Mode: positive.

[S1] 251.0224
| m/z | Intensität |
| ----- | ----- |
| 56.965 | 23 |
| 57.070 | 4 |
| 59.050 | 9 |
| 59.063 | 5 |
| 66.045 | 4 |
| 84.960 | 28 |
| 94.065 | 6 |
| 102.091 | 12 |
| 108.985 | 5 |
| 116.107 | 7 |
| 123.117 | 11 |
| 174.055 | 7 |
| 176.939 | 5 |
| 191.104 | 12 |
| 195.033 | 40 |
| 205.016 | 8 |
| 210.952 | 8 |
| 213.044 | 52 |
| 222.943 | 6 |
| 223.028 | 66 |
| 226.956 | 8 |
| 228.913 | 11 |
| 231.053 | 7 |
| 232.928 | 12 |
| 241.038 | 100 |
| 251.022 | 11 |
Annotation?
Likely calcium adduct ion: CaC10H11O5+. Elutes at 158 s.

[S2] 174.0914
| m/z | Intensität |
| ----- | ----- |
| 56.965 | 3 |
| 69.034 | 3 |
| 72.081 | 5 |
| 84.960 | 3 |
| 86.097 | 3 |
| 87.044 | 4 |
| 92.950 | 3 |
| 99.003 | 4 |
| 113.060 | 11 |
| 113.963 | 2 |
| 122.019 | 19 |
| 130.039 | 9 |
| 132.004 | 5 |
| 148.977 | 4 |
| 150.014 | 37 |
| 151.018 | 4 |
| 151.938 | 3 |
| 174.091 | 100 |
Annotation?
Fragments with one fitting formula: 69.034 C4H5O+. Formula: undetermined. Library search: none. Elutes at 153 s.

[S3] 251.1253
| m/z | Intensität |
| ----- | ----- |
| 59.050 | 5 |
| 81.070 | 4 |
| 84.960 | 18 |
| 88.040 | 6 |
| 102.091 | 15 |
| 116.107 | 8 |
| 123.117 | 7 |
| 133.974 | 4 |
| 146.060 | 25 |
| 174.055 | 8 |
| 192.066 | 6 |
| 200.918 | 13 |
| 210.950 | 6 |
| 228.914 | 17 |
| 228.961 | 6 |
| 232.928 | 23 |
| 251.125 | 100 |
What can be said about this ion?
Composition C12H20NaO4+; not identified further. Another ion of the same compound would help confirm this. Some main peaks are unassigned, so the spectrum may be mixed. Elutes at 155 s.

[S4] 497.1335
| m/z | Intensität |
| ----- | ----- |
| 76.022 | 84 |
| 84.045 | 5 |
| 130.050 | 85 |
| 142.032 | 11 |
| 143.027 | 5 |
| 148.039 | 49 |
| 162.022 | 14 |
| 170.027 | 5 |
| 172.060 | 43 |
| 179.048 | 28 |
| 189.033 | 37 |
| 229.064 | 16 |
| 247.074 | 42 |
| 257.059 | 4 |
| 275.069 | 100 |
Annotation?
Ion C20H25N4O9S+, likely [M+H]+ of C20H24N4O9S; structure open. Elutes at 158 s.
Annotated peaks: 172.060 C7H10NO4+ | 170.027 C7H8NO2S+ | 162.022 C5H8NO3S+ | 148.039 C8H6NO2+ | 143.027 C5H7N2OS+ | 142.032 C6H8NOS+ | 130.050 C5H8NO3+ | 84.045 C4H6NO+ | 76.022 C2H6NS+

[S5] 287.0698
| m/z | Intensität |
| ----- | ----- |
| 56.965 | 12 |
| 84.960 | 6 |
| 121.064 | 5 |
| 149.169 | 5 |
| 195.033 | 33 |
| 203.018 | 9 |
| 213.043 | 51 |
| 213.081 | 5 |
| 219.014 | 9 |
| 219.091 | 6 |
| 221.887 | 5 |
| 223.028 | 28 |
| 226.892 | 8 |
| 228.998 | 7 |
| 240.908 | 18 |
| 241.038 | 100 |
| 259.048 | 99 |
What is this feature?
Reads as metal adduct ion. Elutes at 158 s.

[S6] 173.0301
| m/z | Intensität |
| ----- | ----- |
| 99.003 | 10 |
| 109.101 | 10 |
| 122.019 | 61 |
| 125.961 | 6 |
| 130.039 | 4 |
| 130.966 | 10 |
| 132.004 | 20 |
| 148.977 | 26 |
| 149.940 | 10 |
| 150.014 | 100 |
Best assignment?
Reads as inorganic or metal-containing ion. A better scan would help confirm this. Elutes at 155 s.

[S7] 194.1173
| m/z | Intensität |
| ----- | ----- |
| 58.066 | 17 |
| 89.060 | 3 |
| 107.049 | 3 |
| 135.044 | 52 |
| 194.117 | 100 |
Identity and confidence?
Tentatively (4-carboxyphenyl)methyl-trimethylazanium, C[N+](C)(C)Cc1ccc(C(=O)O)cc1 (C11H16NO2, [M]+). Elutes at 158 s.
Chance of each structure for C11H16NO2 [M]+: (4-carboxyphenyl)methyl-trimethylazanium, C[N+](C)(C)Cc1ccc(C(=O)O)cc1 58% | (3-carboxyphenyl)methyl-trimethylazanium, C[N+](C)(C)Cc1cccc(C(=O)O)c1 6% | something else 36%
Annotated peaks: 194.117 C11H16NO2+ (precursor) | 135.044 C8H7O2+ (C3H9N lost) | 107.049 C7H7O+ (C4H9NO lost) | 58.066 C3H8N+ (C8H8O2 lost)

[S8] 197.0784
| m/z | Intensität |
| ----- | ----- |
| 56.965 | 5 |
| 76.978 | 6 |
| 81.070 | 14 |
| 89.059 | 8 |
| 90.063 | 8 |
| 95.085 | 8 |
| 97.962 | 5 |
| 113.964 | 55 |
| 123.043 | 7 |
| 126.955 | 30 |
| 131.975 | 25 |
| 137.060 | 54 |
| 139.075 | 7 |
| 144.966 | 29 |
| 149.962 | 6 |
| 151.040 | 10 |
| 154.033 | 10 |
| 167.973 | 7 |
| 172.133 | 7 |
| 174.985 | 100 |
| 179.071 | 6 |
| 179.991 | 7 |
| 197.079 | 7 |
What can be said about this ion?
Reads as inorganic or metal-containing ion. Elutes at 155 s.
